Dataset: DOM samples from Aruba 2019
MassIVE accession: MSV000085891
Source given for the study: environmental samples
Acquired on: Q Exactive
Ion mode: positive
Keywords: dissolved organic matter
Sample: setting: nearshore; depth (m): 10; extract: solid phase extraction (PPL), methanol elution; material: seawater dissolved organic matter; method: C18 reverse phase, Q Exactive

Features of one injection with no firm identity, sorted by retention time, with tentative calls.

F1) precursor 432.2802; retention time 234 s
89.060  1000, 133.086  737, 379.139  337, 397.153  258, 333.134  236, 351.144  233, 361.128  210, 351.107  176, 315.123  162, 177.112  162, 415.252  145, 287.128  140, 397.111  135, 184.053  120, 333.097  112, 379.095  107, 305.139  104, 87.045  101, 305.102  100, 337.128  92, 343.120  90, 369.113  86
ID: Likely Nonaethylene glycol, OCCOCCOCCOCCOCCOCCOCCOCCOCCO or a close isomer (C18H38O10, [M+NH4]+).

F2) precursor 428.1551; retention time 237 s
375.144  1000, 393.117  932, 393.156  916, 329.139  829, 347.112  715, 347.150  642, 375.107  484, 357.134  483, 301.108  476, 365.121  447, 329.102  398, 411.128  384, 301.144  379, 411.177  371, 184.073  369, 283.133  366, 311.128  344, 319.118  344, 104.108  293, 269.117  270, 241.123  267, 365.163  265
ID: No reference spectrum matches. No confident formula. Losses from the precursor: NH3 to 411.128. Low-mass fragments fit 104.108 C5H14NO+. Commonly read as 104.108 (choline), though other structures fit.

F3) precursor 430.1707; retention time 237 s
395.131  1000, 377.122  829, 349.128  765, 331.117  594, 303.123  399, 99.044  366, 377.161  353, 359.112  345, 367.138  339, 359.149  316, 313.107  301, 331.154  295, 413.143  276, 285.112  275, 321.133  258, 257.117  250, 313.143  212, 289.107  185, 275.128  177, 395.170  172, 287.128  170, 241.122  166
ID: Likely formula C19H24O10 ([M+NH4]+, ion C19H28NO10+).
Peak formulas, by exact mass: 99.044 C5H7O2+; 241.122 C16H17O2+ loss of C3H11NO8; 257.117 C16H17O3+ loss of C3H11NO7; 275.128 C16H19O4+ loss of C3H9NO6; 285.112 C17H17O4+ loss of C2H11NO6; 287.128 C17H19O4+ loss of C2H9NO6; 289.107 C16H17O5+ loss of C3H11NO5; 303.123 C17H19O5+ loss of C2H9NO5; 313.107 C18H17O5+ loss of CH11NO5; 321.133 C17H21O6+ loss of C2H7NO4; 331.117 C18H19O6+ loss of CH9NO4; 349.128 C18H21O7+ loss of CH7NO3; 367.138 C18H23O8+ loss of CH5NO2; 377.122 C19H21O8+ loss of 2 H2O + NH3

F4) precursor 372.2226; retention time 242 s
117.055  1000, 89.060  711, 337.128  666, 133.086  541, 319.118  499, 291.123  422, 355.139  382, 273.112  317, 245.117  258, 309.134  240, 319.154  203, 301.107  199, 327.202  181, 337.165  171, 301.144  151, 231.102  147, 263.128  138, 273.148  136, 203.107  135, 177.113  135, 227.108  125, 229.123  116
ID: [M+NH4]+ of C15H30O9; a weak lead is COC(=O)COCCOCCOCCOCCOCCOCCO or something close to it. Some main peaks are unassigned, so the spectrum may be mixed.

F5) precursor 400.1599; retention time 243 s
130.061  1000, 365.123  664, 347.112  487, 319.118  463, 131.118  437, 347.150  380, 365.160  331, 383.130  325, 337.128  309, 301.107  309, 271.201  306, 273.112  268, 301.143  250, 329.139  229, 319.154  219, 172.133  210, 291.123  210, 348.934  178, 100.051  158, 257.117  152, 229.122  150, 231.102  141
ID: The ion is C18H26NO9+. This scan alone may not settle the call.
Peak formulas, by exact mass: 172.133 C9H18NO2+; 229.122 C15H17O2+ loss of C3H9NO7; 231.102 C14H15O3+ loss of C4H11NO6; 257.117 C16H17O3+ loss of C2H9NO6; 273.112 C16H17O4+ loss of C2H9NO5; 291.123 C16H19O5+ loss of C2H7NO4; 301.107 C17H17O5+ loss of CH9NO4; 319.118 C17H19O6+ loss of CH7NO3; 337.128 C17H21O7+ loss of CH5NO2; 347.112 C18H19O7+ loss of 2 H2O + NH3; 365.123 C18H21O8+ loss of H2O + NH3

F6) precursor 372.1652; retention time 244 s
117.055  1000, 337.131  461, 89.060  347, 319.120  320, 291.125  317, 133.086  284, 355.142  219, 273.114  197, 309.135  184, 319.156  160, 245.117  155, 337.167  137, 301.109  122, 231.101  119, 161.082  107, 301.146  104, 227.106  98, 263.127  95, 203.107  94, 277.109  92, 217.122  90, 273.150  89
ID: The ion is C17H26NO8+. This scan alone may not settle the call.

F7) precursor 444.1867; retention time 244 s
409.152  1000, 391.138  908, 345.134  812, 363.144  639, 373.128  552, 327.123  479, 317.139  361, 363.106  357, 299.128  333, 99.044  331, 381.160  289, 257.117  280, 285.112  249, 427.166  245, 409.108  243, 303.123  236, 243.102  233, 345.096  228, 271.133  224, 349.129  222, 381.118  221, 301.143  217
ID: Likely formula C20H26O10 ([M+NH4]+, ion C20H30NO10+).
Peak formulas, by exact mass: 99.044 C5H7O2+; 243.102 C15H15O3+; 271.133 C17H19O3+ loss of C3H11NO7; 285.112 C17H17O4+ loss of C3H13NO6; 299.128 C18H19O4+ loss of C2H11NO6; 301.143 C18H21O4+ loss of C2H9NO6; 303.123 C17H19O5+ loss of C3H11NO5; 317.139 C18H21O5+ loss of C2H9NO5; 327.123 C19H19O5+ loss of CH11NO5; 345.096 C18H17O7+ loss of C2H13NO3; 345.134 C19H21O6+ loss of CH9NO4; 349.129 C18H21O7+ loss of C2H9NO3; 363.144 C19H23O7+ loss of CH7NO3; 373.128 C20H21O7+ loss of H9NO3; 381.118 C18H21O9+ loss of C2H9NO; 391.138 C20H23O8+ loss of 2 H2O + NH3

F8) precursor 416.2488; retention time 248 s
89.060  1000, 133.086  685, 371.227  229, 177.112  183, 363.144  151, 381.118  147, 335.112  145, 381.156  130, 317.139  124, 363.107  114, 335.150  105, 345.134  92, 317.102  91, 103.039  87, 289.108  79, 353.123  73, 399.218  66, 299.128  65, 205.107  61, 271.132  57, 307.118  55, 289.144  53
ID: Likely formula C17H34O10 ([M+NH4]+, ion C17H38NO10+).
Peak formulas, by exact mass: 89.060 C4H9O2+; 103.039 C4H7O3+; 133.086 C6H13O3+; 177.112 C8H17O4+; 205.107 C9H17O5+; 371.227 C16H35O9+ loss of CH3NO
Possible structures for C17H34O10 [M+NH4]+ (probability): O=COCCOCCOCCOCCOCCOCCOCCOCCO (in silico): 13%; O=C(O)CCOCCOCCOCCOCCOCCOCCOCCO: 8%; not listed: 79%

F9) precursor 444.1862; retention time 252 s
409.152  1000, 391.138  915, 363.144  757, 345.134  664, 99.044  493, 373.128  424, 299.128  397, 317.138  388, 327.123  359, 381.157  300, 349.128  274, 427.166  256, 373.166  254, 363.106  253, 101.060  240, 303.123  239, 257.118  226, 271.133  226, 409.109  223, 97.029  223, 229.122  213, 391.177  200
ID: Likely formula C20H26O10 ([M+NH4]+, ion C20H30NO10+).
Peak formulas, by exact mass: 97.029 C5H5O2+; 99.044 C5H7O2+; 101.060 C5H9O2+; 229.122 C15H17O2+; 271.133 C17H19O3+ loss of C3H11NO7; 299.128 C18H19O4+ loss of C2H11NO6; 303.123 C17H19O5+ loss of C3H11NO5; 317.138 C18H21O5+ loss of C2H9NO5; 327.123 C19H19O5+ loss of CH11NO5; 345.134 C19H21O6+ loss of CH9NO4; 349.128 C18H21O7+ loss of C2H9NO3; 363.144 C19H23O7+ loss of CH7NO3; 373.128 C20H21O7+ loss of H9NO3

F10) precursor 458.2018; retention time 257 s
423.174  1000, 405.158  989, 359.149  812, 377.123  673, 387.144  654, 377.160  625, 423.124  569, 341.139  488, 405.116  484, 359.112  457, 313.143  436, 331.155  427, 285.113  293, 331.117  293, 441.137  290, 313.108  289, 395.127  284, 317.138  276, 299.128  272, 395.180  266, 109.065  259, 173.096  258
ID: The ion is C21H32NO10+.
Peak formulas, by exact mass: 109.065 C7H9O+; 173.096 C12H13O+; 299.128 C18H19O4+ loss of C3H13NO6; 313.108 C18H17O5+ loss of C3H15NO5; 313.143 C19H21O4+ loss of C2H11NO6; 317.138 C18H21O5+ loss of C3H11NO5; 331.117 C18H19O6+ loss of C3H13NO4; 331.155 C19H23O5+ loss of C2H9NO5; 341.139 C20H21O5+ loss of CH11NO5; 359.112 C19H19O7+ loss of C2H13NO3; 359.149 C20H23O6+ loss of CH9NO4; 377.123 C19H21O8+ loss of C2H11NO2; 377.160 C20H25O7+ loss of CH7NO3; 387.144 C21H23O7+ loss of H9NO3

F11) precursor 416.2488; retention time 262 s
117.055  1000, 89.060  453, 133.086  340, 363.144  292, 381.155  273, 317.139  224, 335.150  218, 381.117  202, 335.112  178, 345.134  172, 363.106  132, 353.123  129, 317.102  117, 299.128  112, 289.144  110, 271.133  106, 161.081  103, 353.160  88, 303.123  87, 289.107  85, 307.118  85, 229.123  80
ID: Tentative composition C17H38NO10+. This scan alone may not settle the call. Some main peaks are unassigned, so the spectrum may be mixed.

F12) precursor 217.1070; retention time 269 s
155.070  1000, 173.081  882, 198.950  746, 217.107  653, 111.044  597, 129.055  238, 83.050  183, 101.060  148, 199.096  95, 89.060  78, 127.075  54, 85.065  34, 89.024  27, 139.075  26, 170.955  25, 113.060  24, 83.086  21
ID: [M+H]+ of C10H16O5; best candidate, uncertain: Lactone G (AA-DEG), O=C1CCCCC(=O)OCCOCCO1.
Peak formulas, by exact mass: 83.050 C5H7O+ loss of C5H10O4; 89.060 C4H9O2+ loss of C6H8O3; 101.060 C5H9O2+ loss of C5H8O3; 111.044 C6H7O2+ loss of C4H10O3; 127.075 C7H11O2+ loss of C3H6O3; 129.055 C6H9O3+ loss of C4H8O2; 155.070 C8H11O3+ loss of C2H6O2; 173.081 C8H13O4+ loss of C2H4O; 199.096 C10H15O4+ loss of H2O; 217.107 precursor
Possible structures for C10H16O5 [M+H]+ (probability): Lactone G (AA-DEG), O=C1CCCCC(=O)OCCOCCO1: 53%; not listed: 47%

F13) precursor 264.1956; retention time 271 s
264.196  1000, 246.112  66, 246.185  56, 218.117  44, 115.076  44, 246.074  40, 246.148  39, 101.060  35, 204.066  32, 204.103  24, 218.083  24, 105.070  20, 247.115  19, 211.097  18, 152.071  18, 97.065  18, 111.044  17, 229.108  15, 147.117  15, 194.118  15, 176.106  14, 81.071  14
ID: Likely formula C16H25NO2 ([M+H]+, ion C16H26NO2+).
Peak formulas, by exact mass: 81.071 C6H9+ loss of C10H17NO2; 97.065 C6H9O+ loss of C10H17NO; 101.060 C5H9O2+ loss of C11H17N; 105.070 C8H9+ loss of C8H17NO2; 111.044 C6H7O2+ loss of C10H19N; 115.076 C6H11O2+ loss of C10H15N; 147.117 C11H15+ loss of C5H11NO2; 152.071 C8H10NO2+ loss of C8H16; 194.118 C11H16NO2+ loss of C5H10; 246.185 C16H24NO+ loss of H2O; 264.196 precursor
Possible structures for C16H25NO2 [M+H]+ (probability): Hydroxy-alpha-sanshool, CC=CC=CC=CCCC=CC(=O)NCC(C)(C)O: 14%; 6alpha-Hydroxylycopodine, CC1CC2C(O)C(=O)C3CCCN4CCCC2C34C1: 8%; Annofoline, CC1CC23C4CCCN2CCCC3C(CC4O)C1=O: 5%; not listed: 73%

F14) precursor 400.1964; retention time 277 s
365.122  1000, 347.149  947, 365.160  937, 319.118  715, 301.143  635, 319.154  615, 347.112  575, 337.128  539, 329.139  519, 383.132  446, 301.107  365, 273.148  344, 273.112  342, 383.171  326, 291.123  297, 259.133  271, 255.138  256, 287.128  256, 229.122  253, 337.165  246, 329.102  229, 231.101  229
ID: Likely formula C19H26O8 ([M+NH4]+, ion C19H30NO8+).
Peak formulas, by exact mass: 255.138 C17H19O2+ loss of C2H11NO6; 259.133 C16H19O3+ loss of C3H11NO5; 273.112 C16H17O4+ loss of C3H13NO4; 273.148 C17H21O3+ loss of C2H9NO5; 287.128 C17H19O4+ loss of C2H11NO4; 291.123 C16H19O5+ loss of C3H11NO3; 301.107 C17H17O5+ loss of C2H13NO3; 301.143 C18H21O4+ loss of CH9NO4; 319.118 C17H19O6+ loss of C2H11NO2; 319.154 C18H23O5+ loss of CH7NO3; 329.139 C19H21O5+ loss of H9NO3; 337.128 C17H21O7+ loss of C2H9NO; 337.165 C18H25O6+ loss of CH5NO2; 347.149 C19H23O6+ loss of 2 H2O + NH3; 365.160 C19H25O7+ loss of H2O + NH3; 383.171 C19H27O8+ loss of NH3

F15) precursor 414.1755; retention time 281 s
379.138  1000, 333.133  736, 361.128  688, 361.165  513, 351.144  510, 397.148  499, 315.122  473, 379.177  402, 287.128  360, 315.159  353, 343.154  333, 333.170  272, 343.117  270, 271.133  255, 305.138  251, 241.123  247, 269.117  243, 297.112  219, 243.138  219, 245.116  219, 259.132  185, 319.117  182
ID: Likely formula C19H24O9 ([M+NH4]+, ion C19H28NO9+).
Peak formulas, by exact mass: 241.123 C16H17O2+ loss of C3H11NO7; 243.138 C16H19O2+ loss of C3H9NO7; 269.117 C17H17O3+ loss of C2H11NO6; 271.133 C17H19O3+ loss of C2H9NO6; 287.128 C17H19O4+ loss of C2H9NO5; 297.112 C18H17O4+ loss of CH11NO5; 305.138 C17H21O5+ loss of C2H7NO4; 315.122 C18H19O5+ loss of CH9NO4; 319.117 C17H19O6+ loss of C2H9NO3; 333.133 C18H21O6+ loss of CH7NO3; 351.144 C18H23O7+ loss of CH5NO2; 361.128 C19H21O7+ loss of 2 H2O + NH3

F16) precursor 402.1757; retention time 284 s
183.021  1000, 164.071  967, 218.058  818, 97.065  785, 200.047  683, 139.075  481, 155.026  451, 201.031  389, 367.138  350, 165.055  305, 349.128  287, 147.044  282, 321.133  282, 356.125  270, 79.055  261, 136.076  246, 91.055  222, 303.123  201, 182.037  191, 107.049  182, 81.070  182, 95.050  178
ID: Tentative composition C18H28NO9+.
Peak formulas, by exact mass: 79.055 C6H7+; 81.070 C6H9+; 91.055 C7H7+; 95.050 C6H7O+; 97.065 C6H9O+; 107.049 C7H7O+; 139.075 C8H11O2+; 147.044 C9H7O2+; 164.071 C9H10NO2+; 165.055 C9H9O3+; 200.047 C12H8O3+•; 218.058 C12H10O4+•; 303.123 C17H19O5+ loss of CH9NO4; 321.133 C17H21O6+ loss of CH7NO3; 349.128 C18H21O7+ loss of 2 H2O + NH3; 367.138 C18H23O8+ loss of H2O + NH3

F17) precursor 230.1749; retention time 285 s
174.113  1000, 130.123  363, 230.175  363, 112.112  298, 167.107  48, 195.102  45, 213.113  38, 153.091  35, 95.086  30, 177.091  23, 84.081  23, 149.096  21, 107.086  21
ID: [M+H]+ of C12H23NO3, probably Icaridin, CCC(C)OC(=O)N1CCCCC1CCO.
Peak formulas, by exact mass: 112.112 C7H14N+ loss of C5H10O3; 130.123 C7H16NO+ (*N1CCCCC1CCO); 167.107 C10H15O2+ loss of C2H9NO; 174.113 C8H16NO3+ (*OC(=O)N1CCCCC1CCO); 230.175 precursor
Possible structures for C12H23NO3 [M+H]+ (probability): Icaridin, CCC(C)OC(=O)N1CCCCC1CCO: 81%; not listed: 19%

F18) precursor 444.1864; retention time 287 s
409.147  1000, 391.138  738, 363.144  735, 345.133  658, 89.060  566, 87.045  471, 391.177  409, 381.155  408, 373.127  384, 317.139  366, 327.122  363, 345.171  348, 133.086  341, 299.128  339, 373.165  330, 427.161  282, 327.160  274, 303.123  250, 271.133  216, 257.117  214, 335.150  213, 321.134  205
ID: Likely formula C20H26O10 ([M+NH4]+, ion C20H30NO10+).
Peak formulas, by exact mass: 87.045 C4H7O2+; 89.060 C4H9O2+; 133.086 C6H13O3+; 271.133 C17H19O3+ loss of C3H11NO7; 299.128 C18H19O4+ loss of C2H11NO6; 303.123 C17H19O5+ loss of C3H11NO5; 317.139 C18H21O5+ loss of C2H9NO5; 321.134 C17H21O6+ loss of C3H9NO4; 327.122 C19H19O5+ loss of CH11NO5; 335.150 C18H23O6+ loss of C2H7NO4; 345.133 C19H21O6+ loss of CH9NO4; 363.144 C19H23O7+ loss of CH7NO3; 381.155 C19H25O8+ loss of CH5NO2; 427.161 C20H27O10+ loss of NH3

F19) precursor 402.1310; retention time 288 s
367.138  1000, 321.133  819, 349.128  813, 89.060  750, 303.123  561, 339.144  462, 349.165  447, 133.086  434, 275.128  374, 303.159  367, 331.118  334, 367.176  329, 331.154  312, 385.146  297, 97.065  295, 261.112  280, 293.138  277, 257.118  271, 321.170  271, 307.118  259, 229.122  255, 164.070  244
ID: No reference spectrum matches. No confident formula. Losses from the precursor: C2H8NO4P to 261.112. Low-mass fragments fit 133.086 C6H13O3+, 97.065 C6H9O+, 89.060 C4H9O2+. Commonly read as 133.086 (polyethylene glycol unit), 89.060 (polyethylene glycol unit), though other structures fit.

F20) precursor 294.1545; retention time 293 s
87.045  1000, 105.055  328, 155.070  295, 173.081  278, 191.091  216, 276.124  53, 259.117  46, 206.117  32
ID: [M+NH4]+ of C12H20O7; best candidate, uncertain: 3R-[3R-(3R-Hydroxybutyryloxy)-butyryloxy)buteric acid, CC(O)CC(=O)OC(C)CC(=O)OC(C)CC(=O)O.
Peak formulas, by exact mass: 87.045 C4H7O2+; 105.055 C4H9O3+ loss of C8H15NO4; 155.070 C8H11O3+ loss of C4H13NO4; 173.081 C8H13O4+ loss of C4H11NO3; 191.091 C8H15O5+ loss of C4H9NO2
Possible structures for C12H20O7 [M+NH4]+ (probability): 3R-[3R-(3R-Hydroxybutyryloxy)-butyryloxy)buteric acid, CC(O)CC(=O)OC(C)CC(=O)OC(C)CC(=O)O: 70%; not listed: 30%

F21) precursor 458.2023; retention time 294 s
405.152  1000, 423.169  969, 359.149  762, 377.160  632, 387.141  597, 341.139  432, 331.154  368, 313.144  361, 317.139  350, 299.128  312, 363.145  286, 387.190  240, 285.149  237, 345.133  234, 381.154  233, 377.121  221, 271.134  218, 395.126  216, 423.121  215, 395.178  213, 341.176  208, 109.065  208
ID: The ion is C21H32NO10+.
Peak formulas, by exact mass: 109.065 C7H9O+; 285.149 C18H21O3+ loss of C3H11NO7; 299.128 C18H19O4+ loss of C3H13NO6; 313.144 C19H21O4+ loss of C2H11NO6; 317.139 C18H21O5+ loss of C3H11NO5; 331.154 C19H23O5+ loss of C2H9NO5; 341.139 C20H21O5+ loss of CH11NO5; 345.133 C19H21O6+ loss of C2H11NO4; 359.149 C20H23O6+ loss of CH9NO4; 363.145 C19H23O7+ loss of C2H9NO3; 377.160 C20H25O7+ loss of CH7NO3; 381.154 C19H25O8+ loss of C2H7NO2; 387.190 C18H29NO8+•

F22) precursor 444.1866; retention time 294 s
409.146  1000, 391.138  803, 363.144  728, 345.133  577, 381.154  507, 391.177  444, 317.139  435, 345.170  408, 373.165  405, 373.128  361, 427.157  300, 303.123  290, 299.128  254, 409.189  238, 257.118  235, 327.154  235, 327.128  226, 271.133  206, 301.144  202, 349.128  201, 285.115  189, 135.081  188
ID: Likely formula C20H26O10 ([M+NH4]+, ion C20H30NO10+).
Peak formulas, by exact mass: 135.081 C9H11O+; 271.133 C17H19O3+ loss of C3H11NO7; 299.128 C18H19O4+ loss of C2H11NO6; 301.144 C18H21O4+ loss of C2H9NO6; 303.123 C17H19O5+ loss of C3H11NO5; 317.139 C18H21O5+ loss of C2H9NO5; 327.128 C12H23O10+ loss of C8H7N; 345.133 C19H21O6+ loss of CH9NO4; 349.128 C18H21O7+ loss of C2H9NO3; 363.144 C19H23O7+ loss of CH7NO3; 373.128 C20H21O7+ loss of H9NO3; 381.154 C19H25O8+ loss of CH5NO2
